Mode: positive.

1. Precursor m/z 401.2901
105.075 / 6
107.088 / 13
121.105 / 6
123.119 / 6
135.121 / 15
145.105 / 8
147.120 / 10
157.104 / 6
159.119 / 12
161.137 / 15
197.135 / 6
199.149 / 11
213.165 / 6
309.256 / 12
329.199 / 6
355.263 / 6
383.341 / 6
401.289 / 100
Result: Formula: undetermined. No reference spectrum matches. Retention time: 6.7 min.

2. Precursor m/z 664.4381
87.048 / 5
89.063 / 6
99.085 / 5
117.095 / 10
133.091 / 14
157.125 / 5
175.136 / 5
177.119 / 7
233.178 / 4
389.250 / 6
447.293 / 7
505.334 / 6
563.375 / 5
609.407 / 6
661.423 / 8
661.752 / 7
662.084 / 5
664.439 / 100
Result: Tentative composition C30H66NO12S+. The call may need more than this one scan. Retention time: 8.9 min.

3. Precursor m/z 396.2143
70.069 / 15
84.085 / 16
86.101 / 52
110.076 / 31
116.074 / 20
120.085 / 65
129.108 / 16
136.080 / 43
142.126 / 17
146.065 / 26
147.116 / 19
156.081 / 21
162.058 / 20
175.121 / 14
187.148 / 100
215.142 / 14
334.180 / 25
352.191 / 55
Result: [M+H]+ of C19H29N3O6; a weak lead is Leu-Thr-Tyr, CC(C)CC(N)C(=O)NC(C(=O)NC(Cc1ccc(O)cc1)C(=O)O)C(C)O or something close to it. Retention time: 3.0 min.

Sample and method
Source: Mus musculus
Mass spectrometer: impact
Method: LC-MS C18 positive ESI, maXis Impact
Extract: 50% methanol
Treatment: Trypanosoma cruzi infection (CL+Luc)
Infection phase: post
Time: day 10 post-infection
Health: Chagas disease (infected)
Latitude and longitude as deposited: 32.84 N, 117.26 W
Material: feces
MassIVE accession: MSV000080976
